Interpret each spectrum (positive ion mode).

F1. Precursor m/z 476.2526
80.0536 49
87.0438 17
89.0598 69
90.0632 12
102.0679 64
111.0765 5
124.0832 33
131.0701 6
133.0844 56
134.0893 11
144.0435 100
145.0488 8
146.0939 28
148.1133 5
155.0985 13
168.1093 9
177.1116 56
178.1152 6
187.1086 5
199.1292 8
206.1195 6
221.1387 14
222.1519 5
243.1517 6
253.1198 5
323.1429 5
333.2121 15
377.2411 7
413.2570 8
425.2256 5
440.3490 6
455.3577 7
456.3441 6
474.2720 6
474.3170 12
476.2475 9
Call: By mass alone: 131.0701 C6H11O3+, 89.0598 C4H9O2+, 87.0438 C4H7O2+. Possible markers: 89.0598 (polyethylene glycol unit). No formula scored well. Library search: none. Eluted at 283 s.

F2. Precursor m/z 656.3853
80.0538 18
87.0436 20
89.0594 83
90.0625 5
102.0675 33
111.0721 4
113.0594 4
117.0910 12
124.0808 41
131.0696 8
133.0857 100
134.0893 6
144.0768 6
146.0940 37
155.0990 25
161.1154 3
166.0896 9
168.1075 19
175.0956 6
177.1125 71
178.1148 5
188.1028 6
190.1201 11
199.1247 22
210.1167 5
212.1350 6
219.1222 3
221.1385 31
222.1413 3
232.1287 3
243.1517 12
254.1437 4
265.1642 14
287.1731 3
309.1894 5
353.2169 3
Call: By mass alone: 144.0768 C5H10N3O2+, 117.0910 C6H13O2+, 89.0594 C4H9O2+, 87.0436 C4H7O2+. Possible markers: 89.0594 (polyethylene glycol unit). No formula scored well. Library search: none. Eluted at 284 s.

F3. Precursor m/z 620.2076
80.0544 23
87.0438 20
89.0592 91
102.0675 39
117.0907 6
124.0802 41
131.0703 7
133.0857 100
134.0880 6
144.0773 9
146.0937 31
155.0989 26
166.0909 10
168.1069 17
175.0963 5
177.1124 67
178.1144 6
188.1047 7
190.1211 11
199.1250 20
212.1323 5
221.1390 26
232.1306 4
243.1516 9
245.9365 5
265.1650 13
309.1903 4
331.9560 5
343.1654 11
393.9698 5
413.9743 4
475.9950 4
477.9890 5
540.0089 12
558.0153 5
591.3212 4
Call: By mass alone: 131.0703 C6H11O3+, 117.0907 C6H13O2+, 89.0592 C4H9O2+, 87.0438 C4H7O2+. Possible markers: 89.0592 (polyethylene glycol unit). No formula scored well. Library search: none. Eluted at 285 s.

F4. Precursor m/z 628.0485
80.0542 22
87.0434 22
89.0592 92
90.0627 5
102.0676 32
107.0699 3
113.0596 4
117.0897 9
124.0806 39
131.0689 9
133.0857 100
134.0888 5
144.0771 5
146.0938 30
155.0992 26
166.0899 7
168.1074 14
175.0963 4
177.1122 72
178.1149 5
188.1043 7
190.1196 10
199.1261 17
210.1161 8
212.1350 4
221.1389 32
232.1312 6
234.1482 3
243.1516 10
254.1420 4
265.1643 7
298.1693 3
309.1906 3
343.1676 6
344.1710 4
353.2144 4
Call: By mass alone: 89.0592 C4H9O2+, 87.0434 C4H7O2+. Possible markers: 89.0592 (polyethylene glycol unit). No formula scored well. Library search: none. Eluted at 285 s.

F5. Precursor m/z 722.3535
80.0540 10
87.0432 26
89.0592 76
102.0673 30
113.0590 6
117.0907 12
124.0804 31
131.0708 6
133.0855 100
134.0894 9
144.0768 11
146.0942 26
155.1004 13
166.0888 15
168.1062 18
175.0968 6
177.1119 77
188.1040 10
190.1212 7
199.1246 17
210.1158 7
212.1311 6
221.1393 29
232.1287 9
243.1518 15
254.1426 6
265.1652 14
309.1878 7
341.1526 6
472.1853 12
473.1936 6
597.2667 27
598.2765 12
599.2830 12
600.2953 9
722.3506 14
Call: By mass alone: 144.0768 C5H10N3O2+, 117.0907 C6H13O2+, 89.0592 C4H9O2+. Possible markers: 89.0592 (polyethylene glycol unit). No formula scored well. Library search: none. Eluted at 285 s.

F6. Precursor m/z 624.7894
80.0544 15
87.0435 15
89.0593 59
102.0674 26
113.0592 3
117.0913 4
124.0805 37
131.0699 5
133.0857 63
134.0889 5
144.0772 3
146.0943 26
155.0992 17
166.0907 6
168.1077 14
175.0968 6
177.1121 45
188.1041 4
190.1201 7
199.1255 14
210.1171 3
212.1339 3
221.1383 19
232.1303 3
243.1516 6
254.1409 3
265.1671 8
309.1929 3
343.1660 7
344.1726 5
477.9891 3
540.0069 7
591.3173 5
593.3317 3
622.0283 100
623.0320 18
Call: By mass alone: 89.0593 C4H9O2+, 87.0435 C4H7O2+. Possible markers: 89.0593 (polyethylene glycol unit). No formula scored well. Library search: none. Eluted at 285 s.

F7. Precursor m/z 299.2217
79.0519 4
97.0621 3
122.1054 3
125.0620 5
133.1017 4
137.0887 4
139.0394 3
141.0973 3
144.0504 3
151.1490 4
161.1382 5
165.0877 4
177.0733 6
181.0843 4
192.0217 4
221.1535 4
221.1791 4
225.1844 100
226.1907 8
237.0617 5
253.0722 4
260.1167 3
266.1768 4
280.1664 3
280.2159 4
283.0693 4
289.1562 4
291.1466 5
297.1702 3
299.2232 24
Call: Tentative composition C17H31O4+. (p = 0.59). Eluted at 286 s.
Fragment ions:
  221.1535 C14H21O2+ loss of C3H10O2
  225.1844 C14H25O2+ loss of C3H6O2
  299.2232 precursor

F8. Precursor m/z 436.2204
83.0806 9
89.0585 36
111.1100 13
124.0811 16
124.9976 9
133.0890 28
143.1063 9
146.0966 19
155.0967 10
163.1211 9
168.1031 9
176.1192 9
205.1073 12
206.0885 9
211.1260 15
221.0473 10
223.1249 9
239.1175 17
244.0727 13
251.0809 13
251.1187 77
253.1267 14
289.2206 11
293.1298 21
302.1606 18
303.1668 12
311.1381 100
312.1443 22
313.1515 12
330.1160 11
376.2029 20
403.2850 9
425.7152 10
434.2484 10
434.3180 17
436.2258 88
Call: By mass alone: 146.0966 C10H12N+, 143.1063 C8H15O2+. No formula scored well. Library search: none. Eluted at 287 s.

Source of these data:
Species: Homo sapiens
Mass spectrometer: maXis impact HD
Study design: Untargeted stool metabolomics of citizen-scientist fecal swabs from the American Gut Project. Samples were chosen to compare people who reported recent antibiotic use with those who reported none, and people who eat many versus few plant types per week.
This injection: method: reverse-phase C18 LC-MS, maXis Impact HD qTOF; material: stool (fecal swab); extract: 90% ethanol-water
Title: American Gut Phase 1 - Metabolomics
Accession: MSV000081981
